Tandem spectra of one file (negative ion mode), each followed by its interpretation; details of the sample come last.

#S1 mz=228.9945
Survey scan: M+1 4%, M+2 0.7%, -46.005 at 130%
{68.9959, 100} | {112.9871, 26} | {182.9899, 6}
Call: Tentative composition C4H3F6O4-. Retention 989 s. CE 53.
Peak assignments: 68.9959 CF3-

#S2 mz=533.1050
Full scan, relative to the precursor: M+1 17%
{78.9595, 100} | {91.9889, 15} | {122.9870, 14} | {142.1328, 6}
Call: Reads as inorganic or metal-containing ion. Retention 990 s. CE 53.

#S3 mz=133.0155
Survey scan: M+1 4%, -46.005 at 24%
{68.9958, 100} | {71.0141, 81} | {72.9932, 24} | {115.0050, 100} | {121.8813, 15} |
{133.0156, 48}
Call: Tentative composition C5HN4O-. This scan alone may not settle the call. Much of the strong signal is not assigned to this ion. Retention 993 s. CE 53.

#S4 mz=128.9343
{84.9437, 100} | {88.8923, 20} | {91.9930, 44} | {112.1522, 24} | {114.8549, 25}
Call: Reads as inorganic or metal-containing ion. The spectrum may be mixed. Retention 993 s. CE 53.

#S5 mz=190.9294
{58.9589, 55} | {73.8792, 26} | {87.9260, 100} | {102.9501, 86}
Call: Reads as inorganic or metal-containing ion. Retention 996 s. CE 53.

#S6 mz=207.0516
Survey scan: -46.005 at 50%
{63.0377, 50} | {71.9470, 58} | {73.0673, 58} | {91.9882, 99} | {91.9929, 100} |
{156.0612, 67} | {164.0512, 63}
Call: Tentative composition C7H11O7-. This scan alone may not settle the call. Much of the strong signal is not assigned to this ion. Retention 996 s. CE 53.

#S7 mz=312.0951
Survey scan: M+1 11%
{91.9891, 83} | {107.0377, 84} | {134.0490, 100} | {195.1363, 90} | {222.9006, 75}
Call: [M+HCOO]- of C10H13N5O4; a weak lead is Adenosine, Nc1ncnc2c1ncn2C1OC(CO)C(O)C1O or something close to it. Retention 997 s. CE 53.

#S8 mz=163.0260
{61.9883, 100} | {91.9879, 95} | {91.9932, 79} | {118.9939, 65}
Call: Tentative composition C6H3N4O2-. Much of the strong signal is not assigned to this ion. The spectrum may be mixed. Retention 997 s. CE 53.

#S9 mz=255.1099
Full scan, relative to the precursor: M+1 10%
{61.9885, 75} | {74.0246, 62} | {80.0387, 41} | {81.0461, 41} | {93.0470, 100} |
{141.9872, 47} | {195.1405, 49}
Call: The ion is C10H15N4O4-. This scan alone may not settle the call. Retention 999 s. CE 53.
Peak assignments: 74.0246 C2H4NO2-; 80.0387 C4H4N2-•; 81.0461 C4H5N2-

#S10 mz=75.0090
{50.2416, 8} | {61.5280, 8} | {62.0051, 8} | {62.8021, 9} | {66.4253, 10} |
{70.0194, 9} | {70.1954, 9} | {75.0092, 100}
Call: The ion is C2H3O3-. This scan alone may not settle the call. Retention 999 s. CE 53.

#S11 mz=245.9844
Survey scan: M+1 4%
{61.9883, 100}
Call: Tentative formulas, best first: C4H9NO7PS-, score 0.08. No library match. Retention 1006 s. CE 53.

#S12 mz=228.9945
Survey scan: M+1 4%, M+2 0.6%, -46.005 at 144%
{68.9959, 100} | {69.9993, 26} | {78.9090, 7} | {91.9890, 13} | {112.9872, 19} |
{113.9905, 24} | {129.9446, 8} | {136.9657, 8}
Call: The ion is C4H3F6O4-. This scan alone may not settle the call. Retention 1006 s. CE 53.
Peak assignments: 68.9959 CF3-

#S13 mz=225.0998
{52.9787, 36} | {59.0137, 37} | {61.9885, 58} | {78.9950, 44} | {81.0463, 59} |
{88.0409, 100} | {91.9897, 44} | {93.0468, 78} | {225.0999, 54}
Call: Tentative composition C9H13N4O3-. The spectrum may be mixed. Retention 1006 s. CE 53.
Peak assignments: 59.0137 C2H3O2-; 81.0463 C4H5N2-; 88.0409 C3H6NO2-; 93.0468 C5H5N2-; 225.0999 precursor

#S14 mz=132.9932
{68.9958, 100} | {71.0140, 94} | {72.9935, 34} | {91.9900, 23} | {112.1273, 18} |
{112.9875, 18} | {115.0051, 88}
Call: Low-mass fragments fit 71.0140 C3H3O2-. Formula: undetermined. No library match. The spectrum may be mixed. Retention 1009 s. CE 53.

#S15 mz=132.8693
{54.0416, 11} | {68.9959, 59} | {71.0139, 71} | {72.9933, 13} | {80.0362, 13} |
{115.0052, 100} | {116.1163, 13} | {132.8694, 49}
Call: Formula: undetermined. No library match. The spectrum may be mixed. Retention 1009 s. CE 53.

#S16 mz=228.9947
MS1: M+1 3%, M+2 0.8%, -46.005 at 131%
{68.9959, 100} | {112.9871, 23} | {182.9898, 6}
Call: Tentative composition C4H3F6O4-. Retention 1012 s. CE 53.
Peak assignments: 68.9959 CF3-; 182.9898 C3HF6O2-

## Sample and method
Sample origin: Mus musculus
Acquired on: Thermo Q Exactive Orbitrap
This injection: dose: 3 µg per mouse; material: duodenum intestinal content; time: 4 h after injection; treatment: intracerebroventricular leptin; chromatography: HILIC; Merck SeQuant ZIC-HILIC (150 x 2.1 mm, 5 µm); treatment group: Leptin
Study: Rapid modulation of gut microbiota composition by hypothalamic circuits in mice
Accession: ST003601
